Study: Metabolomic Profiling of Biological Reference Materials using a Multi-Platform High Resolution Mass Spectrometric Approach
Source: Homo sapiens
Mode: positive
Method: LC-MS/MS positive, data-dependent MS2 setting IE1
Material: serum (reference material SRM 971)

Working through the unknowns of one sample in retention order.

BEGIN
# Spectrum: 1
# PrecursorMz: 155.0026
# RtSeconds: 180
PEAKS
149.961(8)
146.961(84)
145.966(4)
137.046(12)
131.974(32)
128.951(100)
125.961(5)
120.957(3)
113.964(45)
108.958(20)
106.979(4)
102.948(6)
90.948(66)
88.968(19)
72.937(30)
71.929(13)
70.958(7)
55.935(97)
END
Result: Likely inorganic or metal-containing ion.

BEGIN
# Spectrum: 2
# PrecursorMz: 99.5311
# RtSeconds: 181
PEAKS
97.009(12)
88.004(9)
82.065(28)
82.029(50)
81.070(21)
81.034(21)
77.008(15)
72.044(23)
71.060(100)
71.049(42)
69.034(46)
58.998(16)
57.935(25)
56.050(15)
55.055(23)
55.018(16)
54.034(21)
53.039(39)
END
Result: No confident formula. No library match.

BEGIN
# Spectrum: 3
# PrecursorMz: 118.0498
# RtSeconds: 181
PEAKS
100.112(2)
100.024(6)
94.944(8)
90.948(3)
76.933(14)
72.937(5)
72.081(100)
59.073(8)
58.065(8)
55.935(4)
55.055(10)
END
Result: Ion formula probably C4H8NO3+.

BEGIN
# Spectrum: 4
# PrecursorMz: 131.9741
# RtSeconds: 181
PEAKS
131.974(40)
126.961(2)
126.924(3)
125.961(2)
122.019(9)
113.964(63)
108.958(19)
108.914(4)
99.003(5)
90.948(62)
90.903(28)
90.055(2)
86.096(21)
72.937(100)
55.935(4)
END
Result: Likely inorganic or metal-containing ion.

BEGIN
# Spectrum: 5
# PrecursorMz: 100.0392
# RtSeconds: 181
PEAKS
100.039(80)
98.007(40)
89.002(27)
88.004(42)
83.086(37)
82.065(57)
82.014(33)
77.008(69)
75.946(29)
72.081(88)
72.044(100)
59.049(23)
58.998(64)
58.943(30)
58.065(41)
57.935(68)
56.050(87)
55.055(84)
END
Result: Ion formula C4H6NO2+; adduct and structure open.

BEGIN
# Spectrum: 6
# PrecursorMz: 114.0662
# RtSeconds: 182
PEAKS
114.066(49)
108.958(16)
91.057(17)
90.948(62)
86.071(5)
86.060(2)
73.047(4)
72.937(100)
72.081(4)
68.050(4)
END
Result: Ion formula C4H8N3O+; adduct and structure open. This scan alone may not settle the call. Some main peaks are unassigned, so the spectrum may be mixed.

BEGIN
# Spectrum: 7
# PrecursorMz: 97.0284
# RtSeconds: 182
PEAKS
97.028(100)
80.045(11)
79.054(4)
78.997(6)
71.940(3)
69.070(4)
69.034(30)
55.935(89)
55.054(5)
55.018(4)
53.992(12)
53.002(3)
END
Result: Ion formula probably C5H5O2+.

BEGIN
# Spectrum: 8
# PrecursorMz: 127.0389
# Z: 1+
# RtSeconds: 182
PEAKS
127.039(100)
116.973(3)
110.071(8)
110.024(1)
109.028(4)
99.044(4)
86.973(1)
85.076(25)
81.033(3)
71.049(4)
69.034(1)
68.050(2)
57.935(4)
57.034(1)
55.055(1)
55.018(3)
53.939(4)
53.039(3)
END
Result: Ion formula C6H7O3+; adduct and structure open.

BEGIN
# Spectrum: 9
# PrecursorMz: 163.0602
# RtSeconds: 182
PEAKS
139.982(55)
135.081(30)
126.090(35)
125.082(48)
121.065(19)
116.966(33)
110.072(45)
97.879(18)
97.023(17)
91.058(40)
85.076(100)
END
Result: Ion formula probably C6H11O5+. Another ion of the same compound would help confirm this.

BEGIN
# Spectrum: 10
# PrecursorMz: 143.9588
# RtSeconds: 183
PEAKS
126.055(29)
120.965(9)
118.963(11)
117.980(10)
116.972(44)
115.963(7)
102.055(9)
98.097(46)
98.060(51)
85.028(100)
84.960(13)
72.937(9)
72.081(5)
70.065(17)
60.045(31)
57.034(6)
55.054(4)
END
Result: Likely inorganic or metal-containing ion.

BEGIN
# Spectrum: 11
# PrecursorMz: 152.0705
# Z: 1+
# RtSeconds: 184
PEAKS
152.071(100) = C8H10NO2+ precursor
133.928(3)
124.086(2)
124.076(3) = C7H10NO+ loss of CO
110.060(64) = C6H8NO+ loss of C2H2O
107.960(5)
92.900(4)
88.067(2)
78.976(2)
75.087(2)
63.915(2)
59.969(2)
END
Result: Likely formula C8H9NO2 ([M+H]+, ion C8H10NO2+). This scan alone may not settle the call.
Possible structures for C8H9NO2 [M+H]+ (probability): Acetaminophen, CC(=O)Nc1ccc(O)cc1: 0.20; other: 0.80

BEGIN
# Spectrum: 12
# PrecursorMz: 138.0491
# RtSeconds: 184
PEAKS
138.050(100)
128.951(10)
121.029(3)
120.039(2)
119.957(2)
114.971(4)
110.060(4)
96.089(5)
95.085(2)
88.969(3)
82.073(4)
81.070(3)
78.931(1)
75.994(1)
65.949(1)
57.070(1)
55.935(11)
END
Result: Ion formula probably C5H5N4O+. What was isolated is the M+1 isotope of that ion.

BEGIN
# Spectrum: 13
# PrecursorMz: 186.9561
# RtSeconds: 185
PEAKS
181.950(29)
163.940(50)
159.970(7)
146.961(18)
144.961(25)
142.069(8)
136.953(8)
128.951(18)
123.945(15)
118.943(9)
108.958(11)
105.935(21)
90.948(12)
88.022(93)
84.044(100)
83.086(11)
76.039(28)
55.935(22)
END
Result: Likely inorganic or metal-containing ion. This scan alone may not settle the call.

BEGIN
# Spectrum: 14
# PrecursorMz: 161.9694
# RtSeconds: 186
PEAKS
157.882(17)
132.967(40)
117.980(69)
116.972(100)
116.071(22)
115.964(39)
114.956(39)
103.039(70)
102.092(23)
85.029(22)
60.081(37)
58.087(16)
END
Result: Likely inorganic or metal-containing ion.

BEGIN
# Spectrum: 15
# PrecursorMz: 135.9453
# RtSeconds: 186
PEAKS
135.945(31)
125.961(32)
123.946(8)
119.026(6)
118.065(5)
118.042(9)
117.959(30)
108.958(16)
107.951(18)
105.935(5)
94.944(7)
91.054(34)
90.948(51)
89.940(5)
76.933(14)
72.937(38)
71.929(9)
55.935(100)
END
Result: Likely inorganic or metal-containing ion.
